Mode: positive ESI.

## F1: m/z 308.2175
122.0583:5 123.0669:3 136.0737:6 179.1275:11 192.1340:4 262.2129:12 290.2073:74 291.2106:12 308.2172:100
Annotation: Losses from the precursor: H2O to 290.2073, CH2O2 to 262.2129. RT = 4.3 min

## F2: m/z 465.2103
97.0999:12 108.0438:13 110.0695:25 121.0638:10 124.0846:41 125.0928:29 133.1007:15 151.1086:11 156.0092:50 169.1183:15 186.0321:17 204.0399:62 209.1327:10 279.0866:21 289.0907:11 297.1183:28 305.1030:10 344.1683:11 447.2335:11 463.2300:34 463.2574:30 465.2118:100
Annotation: Small ions: 97.0999 C7H13+. RT = 4.3 min

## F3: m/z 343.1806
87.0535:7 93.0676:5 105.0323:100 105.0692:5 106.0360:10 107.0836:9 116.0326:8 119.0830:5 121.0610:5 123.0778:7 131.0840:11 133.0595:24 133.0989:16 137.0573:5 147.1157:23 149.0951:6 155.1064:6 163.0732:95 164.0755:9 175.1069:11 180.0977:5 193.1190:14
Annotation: Small ions: 116.0326 C4H6NO3+, 87.0535 C3H7N2O+. RT = 4.4 min

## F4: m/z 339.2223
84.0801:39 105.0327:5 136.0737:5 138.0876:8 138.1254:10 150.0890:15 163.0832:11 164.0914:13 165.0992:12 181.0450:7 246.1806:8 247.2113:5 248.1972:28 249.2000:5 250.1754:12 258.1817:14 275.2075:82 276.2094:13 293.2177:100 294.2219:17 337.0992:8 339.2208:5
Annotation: Losses from the precursor: CH2O2 to 293.2177, CH2O2 + H2O to 275.2075. Small ions: 84.0801 C5H10N+. RT = 4.6 min

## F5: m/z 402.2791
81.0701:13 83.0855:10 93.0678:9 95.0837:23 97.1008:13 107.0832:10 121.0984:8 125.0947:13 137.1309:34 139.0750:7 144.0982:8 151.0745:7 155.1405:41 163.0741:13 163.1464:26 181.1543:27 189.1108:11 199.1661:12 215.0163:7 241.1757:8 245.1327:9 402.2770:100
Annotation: Small ions: 97.1008 C7H13+, 83.0855 C6H11+. RT = 4.6 min

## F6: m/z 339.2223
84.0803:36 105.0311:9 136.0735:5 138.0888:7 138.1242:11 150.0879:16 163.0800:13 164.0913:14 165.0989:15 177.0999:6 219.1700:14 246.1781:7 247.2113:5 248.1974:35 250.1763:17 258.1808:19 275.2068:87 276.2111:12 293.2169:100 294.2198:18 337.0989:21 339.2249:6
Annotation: Losses from the precursor: CH2O2 to 293.2169, CH2O2 + H2O to 275.2068. Small ions: 84.0803 C5H10N+. RT = 4.6 min

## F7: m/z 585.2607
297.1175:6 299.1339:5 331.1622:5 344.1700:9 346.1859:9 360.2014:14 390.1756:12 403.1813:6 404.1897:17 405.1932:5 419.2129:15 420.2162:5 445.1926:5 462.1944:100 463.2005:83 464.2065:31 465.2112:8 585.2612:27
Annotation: Candidate ion formulas, none certain: C22H41N4O14+, score 0.09. RT = 4.7 min

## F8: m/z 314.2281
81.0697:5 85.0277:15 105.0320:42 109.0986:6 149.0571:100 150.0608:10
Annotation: Tentative composition C17H32NO4+. A better scan would help confirm this. Much of the strong signal is not assigned to this ion. RT = 4.7 min

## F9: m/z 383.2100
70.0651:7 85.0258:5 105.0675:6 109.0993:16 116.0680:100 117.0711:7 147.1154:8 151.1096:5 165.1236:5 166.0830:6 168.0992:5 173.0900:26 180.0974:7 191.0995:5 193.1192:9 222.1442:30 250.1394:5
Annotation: Candidate ion formulas, none certain: C18H31N4O3S+, score 0.21. Small ions: 70.0651 C4H8N+. RT = 4.8 min

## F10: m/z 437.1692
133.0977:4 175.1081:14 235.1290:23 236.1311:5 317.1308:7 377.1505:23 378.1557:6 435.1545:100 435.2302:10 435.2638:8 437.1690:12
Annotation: Candidate ion formulas, none certain: C24H25N2O6+, score 0.10. Losses from the precursor: C2H4O2 to 377.1505. RT = 4.8 min

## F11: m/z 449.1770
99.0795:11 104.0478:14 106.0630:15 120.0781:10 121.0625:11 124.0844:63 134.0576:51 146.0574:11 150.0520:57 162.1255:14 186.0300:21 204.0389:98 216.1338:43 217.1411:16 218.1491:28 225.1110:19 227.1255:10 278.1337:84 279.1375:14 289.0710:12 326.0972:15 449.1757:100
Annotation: Tentative composition C21H30NaO9+. A better scan would help confirm this. (p = 0.78). RT = 4.9 min.
Peak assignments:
m/z 449.1757 precursor
m/z 289.0710 C13H14NaO6+ (loss of C8H16O3)
m/z 217.1411 C11H21O4+
m/z 121.0625 C6H10NaO+
m/z 99.0795 C6H11O+

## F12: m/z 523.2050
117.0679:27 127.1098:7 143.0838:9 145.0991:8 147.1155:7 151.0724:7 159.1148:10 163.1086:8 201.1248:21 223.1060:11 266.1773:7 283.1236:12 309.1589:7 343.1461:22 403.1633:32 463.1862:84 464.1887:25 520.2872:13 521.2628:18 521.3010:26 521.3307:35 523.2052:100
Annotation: Losses from the precursor: C2H4O2 to 463.1862, C6H12O6 to 343.1461. RT = 5.1 min

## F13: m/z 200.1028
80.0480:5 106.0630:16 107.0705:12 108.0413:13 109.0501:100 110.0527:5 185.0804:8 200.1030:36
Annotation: Tentative composition C8H14N3O3+. A better scan would help confirm this. Much of the strong signal is not assigned to this ion. RT = 5.1 min

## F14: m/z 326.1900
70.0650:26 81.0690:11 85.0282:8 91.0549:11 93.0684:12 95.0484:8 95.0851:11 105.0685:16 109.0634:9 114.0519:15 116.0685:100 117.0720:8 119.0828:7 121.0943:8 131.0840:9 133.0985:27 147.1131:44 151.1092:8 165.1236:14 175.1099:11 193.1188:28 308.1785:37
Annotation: Losses from the precursor: H2O to 308.1785. Small ions: 70.0650 C4H8N+. RT = 5.1 min

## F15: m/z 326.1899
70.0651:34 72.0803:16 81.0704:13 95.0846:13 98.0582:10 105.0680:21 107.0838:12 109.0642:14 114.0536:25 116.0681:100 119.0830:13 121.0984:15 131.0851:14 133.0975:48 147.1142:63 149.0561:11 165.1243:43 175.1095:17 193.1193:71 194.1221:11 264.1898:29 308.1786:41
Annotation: Losses from the precursor: H2O to 308.1786. Small ions: 81.0704 C6H9+, 72.0803 C4H10N+, 70.0651 C4H8N+. RT = 5.2 min

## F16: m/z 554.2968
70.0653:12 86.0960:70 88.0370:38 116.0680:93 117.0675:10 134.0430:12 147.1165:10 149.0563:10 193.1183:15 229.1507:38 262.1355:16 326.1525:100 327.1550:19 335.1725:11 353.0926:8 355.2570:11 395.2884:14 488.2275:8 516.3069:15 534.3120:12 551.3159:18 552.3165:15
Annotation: Small ions: 86.0960 C5H12N+, 70.0653 C4H8N+. RT = 5.3 min

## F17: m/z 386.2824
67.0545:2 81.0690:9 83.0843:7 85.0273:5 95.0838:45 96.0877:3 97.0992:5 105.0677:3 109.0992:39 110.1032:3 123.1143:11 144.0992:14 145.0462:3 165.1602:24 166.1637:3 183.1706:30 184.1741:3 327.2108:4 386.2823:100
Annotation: Small ions: 97.0992 C7H13+, 83.0843 C6H11+. RT = 5.4 min

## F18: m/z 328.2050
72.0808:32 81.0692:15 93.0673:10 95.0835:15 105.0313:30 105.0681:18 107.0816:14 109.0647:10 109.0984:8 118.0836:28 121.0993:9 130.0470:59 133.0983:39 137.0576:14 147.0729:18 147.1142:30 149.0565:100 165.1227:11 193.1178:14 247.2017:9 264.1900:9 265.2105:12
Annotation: Small ions: 72.0808 C4H10N+. RT = 5.5 min

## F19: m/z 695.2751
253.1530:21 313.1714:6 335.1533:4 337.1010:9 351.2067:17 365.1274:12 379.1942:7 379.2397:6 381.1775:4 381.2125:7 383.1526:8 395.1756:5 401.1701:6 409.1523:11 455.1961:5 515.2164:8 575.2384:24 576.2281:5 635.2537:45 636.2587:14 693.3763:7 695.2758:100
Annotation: Losses from the precursor: C2H4O2 to 635.2537, C6H12O6 to 515.2164. RT = 5.6 min

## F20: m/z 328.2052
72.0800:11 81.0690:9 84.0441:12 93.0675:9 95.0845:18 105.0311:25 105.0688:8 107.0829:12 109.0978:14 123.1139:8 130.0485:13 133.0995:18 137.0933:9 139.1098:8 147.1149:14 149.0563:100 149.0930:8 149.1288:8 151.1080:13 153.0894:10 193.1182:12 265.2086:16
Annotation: Small ions: 72.0800 C4H10N+. RT = 5.6 min

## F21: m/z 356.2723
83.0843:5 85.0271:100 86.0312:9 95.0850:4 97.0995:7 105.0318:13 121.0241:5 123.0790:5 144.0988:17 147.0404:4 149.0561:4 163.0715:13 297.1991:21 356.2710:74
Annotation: Losses from the precursor: C3H9N to 297.1991. Small ions: 97.0995 C7H13+, 83.0843 C6H11+. RT = 5.7 min

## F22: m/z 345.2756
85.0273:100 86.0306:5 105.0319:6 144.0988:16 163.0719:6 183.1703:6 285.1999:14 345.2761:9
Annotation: Candidate ion formulas, none certain: C18H37N2O4+, score 0.21; C23H37O2+, score 0.20. RT = 5.7 min

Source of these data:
Sample origin: Homo sapiens
Instrument: maXis
Preparation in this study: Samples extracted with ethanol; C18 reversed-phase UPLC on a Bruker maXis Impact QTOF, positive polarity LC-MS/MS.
Method: C18 RP-UPLC maXis Impact positive mode
Clinical group: healthy late preterm infant
Material: feces
Repository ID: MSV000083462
